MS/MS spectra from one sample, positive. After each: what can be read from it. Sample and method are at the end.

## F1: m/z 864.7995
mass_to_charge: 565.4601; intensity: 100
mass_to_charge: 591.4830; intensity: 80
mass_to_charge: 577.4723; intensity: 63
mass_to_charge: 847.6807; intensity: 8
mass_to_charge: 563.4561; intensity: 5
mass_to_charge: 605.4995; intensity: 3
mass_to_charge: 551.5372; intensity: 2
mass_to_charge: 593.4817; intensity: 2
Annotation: Composition C54H106NO6+; not identified further. A better scan would help confirm this. Some main peaks are unassigned, so the spectrum may be mixed. RT = 28.2 min

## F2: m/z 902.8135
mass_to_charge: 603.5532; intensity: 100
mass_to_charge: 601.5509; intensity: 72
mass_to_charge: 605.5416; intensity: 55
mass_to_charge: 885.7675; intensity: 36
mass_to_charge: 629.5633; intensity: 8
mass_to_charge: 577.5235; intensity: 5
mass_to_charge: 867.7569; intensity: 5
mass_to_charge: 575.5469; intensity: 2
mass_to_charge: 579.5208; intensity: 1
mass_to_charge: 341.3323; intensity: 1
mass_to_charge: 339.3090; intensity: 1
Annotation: Tentative composition C57H108NO6+. A better scan would help confirm this. RT = 28.2 min

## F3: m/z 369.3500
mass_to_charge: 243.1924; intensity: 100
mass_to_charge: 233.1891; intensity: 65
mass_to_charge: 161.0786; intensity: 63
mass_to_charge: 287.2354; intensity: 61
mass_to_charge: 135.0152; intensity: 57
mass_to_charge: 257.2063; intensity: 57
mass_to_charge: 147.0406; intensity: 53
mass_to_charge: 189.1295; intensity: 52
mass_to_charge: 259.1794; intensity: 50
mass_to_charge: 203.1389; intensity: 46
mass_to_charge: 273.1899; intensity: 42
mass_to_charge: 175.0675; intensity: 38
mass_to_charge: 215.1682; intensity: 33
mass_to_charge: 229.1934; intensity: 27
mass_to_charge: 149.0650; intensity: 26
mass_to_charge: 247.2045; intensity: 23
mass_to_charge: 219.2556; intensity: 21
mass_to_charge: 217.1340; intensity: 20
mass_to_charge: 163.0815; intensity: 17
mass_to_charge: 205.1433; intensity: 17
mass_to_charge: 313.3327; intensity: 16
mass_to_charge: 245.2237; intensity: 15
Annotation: Composition C27H45+; not identified further. A better scan would help confirm this. Some main peaks are unassigned, so the spectrum may be mixed. RT = 28.1 min

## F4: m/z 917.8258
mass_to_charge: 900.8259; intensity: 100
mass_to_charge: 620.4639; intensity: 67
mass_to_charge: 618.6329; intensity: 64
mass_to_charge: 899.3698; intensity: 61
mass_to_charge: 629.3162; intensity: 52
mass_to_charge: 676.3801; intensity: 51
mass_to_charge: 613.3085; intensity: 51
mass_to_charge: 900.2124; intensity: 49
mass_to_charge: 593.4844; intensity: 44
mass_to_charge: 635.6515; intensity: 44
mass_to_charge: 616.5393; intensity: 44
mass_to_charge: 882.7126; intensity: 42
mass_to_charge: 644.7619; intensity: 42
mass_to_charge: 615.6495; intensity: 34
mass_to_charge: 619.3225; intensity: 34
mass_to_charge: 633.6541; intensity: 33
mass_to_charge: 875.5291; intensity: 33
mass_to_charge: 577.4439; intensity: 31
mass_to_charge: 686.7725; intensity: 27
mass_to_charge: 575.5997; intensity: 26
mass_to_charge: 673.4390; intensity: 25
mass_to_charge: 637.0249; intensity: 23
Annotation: Tentative composition C57H109N2O6+. A better scan would help confirm this. RT = 28.0 min

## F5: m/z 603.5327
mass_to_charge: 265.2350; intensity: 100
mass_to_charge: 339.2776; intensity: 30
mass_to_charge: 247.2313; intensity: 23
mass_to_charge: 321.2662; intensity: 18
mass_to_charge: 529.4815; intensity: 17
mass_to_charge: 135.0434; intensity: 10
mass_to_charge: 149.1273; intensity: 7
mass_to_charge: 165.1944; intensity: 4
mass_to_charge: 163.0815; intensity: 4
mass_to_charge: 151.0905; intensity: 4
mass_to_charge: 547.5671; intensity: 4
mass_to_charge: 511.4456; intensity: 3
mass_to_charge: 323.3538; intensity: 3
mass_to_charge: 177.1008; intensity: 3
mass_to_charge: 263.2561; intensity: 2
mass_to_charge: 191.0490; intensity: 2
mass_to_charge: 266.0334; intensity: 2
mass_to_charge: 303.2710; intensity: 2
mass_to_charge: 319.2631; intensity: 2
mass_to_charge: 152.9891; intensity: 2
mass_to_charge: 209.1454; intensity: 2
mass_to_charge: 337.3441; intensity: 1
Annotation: Composition C39H71O4+; not identified further. A better scan would help confirm this. Some main peaks are unassigned, so the spectrum may be mixed. RT = 28.1 min

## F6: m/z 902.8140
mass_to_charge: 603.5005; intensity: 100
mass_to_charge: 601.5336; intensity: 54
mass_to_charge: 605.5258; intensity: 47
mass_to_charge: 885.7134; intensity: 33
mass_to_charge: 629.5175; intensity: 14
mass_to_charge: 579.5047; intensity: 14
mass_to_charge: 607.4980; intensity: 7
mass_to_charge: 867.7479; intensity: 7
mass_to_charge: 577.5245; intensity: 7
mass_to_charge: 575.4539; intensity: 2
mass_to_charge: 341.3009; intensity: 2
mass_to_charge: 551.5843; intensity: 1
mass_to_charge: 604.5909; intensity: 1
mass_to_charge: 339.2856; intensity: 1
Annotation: Tentative composition C57H108NO6+. RT = 28.3 min

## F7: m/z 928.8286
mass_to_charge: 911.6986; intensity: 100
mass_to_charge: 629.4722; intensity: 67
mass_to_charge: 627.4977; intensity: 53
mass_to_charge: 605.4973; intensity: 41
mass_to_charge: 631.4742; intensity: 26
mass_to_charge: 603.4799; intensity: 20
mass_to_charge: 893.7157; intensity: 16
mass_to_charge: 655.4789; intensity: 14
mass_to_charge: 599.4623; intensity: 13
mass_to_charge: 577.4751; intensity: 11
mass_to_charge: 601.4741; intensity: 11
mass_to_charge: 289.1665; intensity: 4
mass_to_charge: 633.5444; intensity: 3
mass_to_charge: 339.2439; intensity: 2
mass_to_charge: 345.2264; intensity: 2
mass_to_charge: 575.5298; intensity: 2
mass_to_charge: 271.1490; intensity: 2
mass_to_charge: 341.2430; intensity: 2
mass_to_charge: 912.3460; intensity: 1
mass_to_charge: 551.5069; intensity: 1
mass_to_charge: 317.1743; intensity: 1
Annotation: Tentative composition C59H110NO6+. A better scan would help confirm this. Some main peaks are unassigned, so the spectrum may be mixed. RT = 28.2 min

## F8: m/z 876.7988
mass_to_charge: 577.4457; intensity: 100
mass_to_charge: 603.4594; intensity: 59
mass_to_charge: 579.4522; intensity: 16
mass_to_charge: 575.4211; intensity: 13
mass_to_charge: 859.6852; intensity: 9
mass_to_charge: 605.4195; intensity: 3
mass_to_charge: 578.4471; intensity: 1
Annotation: Tentative composition C55H106NO6+. A better scan would help confirm this. Some main peaks are unassigned, so the spectrum may be mixed. RT = 28.3 min

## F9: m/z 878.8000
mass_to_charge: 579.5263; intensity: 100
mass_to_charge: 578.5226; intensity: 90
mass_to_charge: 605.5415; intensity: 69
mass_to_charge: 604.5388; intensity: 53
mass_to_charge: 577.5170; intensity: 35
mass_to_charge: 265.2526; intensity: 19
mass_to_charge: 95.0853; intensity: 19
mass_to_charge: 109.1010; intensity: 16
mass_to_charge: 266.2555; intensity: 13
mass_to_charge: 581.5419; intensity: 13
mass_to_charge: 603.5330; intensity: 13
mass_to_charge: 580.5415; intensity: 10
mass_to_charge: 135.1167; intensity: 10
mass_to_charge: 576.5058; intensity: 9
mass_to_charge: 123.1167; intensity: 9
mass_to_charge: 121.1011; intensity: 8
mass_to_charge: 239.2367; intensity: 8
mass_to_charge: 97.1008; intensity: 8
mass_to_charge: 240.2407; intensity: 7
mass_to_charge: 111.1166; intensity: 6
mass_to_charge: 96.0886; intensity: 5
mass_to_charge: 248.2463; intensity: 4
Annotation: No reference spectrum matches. No confident formula. Fragments with one fitting formula: 135.1167 C10H15+, 123.1167 C9H15+, 121.1011 C9H13+, 111.1166 C8H15+, 109.1010 C8H13+, 97.1008 C7H13+, 95.0853 C7H11+. RT = 28.2 min

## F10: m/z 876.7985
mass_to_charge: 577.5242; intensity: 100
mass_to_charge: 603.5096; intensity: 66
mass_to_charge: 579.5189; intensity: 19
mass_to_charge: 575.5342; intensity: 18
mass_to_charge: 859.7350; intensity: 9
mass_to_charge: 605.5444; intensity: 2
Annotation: Composition C55H106NO6+; not identified further. RT = 28.2 min

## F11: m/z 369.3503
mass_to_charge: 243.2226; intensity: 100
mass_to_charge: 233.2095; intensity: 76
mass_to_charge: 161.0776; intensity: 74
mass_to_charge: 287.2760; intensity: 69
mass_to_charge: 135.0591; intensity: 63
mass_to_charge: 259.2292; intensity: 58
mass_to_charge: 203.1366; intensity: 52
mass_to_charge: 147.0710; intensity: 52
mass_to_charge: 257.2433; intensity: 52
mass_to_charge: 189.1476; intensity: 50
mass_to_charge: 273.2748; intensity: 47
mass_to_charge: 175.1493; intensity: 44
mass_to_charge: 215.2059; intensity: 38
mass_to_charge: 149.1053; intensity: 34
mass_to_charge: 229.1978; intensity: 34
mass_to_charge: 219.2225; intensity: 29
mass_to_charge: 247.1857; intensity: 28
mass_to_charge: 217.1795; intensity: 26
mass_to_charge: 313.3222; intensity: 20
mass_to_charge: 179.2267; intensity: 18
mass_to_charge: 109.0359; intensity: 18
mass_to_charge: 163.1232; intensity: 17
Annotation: Composition C27H45+; not identified further. A better scan would help confirm this. Some main peaks are unassigned, so the spectrum may be mixed. RT = 28.3 min

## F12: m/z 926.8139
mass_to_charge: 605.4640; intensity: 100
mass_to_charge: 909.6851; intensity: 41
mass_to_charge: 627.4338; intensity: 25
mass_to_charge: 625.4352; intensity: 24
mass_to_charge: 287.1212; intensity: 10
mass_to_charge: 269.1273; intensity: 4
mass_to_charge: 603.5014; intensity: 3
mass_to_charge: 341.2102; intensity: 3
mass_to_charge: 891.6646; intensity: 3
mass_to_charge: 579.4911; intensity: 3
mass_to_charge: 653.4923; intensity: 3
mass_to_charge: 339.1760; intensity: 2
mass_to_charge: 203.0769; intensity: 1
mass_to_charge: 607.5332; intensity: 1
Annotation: Composition C59H108NO6+; not identified further. Likely class: Glycerolipids. A better scan would help confirm this. RT = 28.1 min.
Peaks:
605.4640: C36H63NO6+•

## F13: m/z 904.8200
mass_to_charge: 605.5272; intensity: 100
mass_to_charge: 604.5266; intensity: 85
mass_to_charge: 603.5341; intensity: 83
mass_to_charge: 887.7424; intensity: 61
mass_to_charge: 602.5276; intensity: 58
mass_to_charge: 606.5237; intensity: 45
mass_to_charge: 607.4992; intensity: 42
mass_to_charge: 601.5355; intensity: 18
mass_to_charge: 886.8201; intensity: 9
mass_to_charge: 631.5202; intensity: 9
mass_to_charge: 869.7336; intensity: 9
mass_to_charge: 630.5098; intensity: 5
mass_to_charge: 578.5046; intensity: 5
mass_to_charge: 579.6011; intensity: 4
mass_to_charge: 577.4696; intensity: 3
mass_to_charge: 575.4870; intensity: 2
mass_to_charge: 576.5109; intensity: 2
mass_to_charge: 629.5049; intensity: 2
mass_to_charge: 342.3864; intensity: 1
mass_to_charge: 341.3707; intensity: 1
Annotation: Tentative composition C57H108NO6+. What was isolated is the M+2 isotope of that ion. RT = 28.2 min

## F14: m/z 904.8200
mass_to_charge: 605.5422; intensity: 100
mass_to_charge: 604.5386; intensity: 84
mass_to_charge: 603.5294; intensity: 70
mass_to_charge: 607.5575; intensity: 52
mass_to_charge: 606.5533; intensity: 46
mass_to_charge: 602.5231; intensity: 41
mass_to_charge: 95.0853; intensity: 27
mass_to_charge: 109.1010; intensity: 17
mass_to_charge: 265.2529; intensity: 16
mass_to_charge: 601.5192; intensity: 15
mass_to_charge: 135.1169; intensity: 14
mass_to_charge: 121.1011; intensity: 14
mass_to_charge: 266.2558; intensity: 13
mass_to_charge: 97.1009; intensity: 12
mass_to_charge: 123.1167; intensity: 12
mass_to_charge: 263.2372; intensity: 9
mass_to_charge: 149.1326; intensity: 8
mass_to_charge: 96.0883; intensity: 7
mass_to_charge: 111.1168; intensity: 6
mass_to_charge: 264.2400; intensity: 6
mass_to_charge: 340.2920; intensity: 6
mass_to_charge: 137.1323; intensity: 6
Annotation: Tentative composition C57H108NO6+. What was isolated is the M+2 isotope of that ion. RT = 28.2 min

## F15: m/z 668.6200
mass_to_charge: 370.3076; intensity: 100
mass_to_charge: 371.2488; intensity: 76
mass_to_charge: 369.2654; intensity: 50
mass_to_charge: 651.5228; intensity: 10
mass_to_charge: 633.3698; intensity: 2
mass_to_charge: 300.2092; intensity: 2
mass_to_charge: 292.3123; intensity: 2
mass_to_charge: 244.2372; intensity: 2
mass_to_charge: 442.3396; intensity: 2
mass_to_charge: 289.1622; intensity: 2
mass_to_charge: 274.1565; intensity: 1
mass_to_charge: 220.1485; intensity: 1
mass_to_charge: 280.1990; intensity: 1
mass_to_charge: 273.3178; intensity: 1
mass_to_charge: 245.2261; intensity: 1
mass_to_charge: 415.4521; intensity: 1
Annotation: Tentative composition C41H82NO5+. A better scan would help confirm this. Some main peaks are unassigned, so the spectrum may be mixed. RT = 28.3 min

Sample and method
Organism: Homo sapiens
Instrument: LTQ Velos ETD
Study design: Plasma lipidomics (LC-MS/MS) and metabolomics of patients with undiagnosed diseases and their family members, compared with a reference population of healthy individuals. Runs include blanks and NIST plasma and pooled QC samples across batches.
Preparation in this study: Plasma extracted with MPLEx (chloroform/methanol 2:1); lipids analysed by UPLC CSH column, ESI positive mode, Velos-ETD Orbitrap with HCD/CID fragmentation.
Method: LC-MS/MS lipidomics, positive mode
Clinical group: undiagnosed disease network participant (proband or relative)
Material: blood plasma
Data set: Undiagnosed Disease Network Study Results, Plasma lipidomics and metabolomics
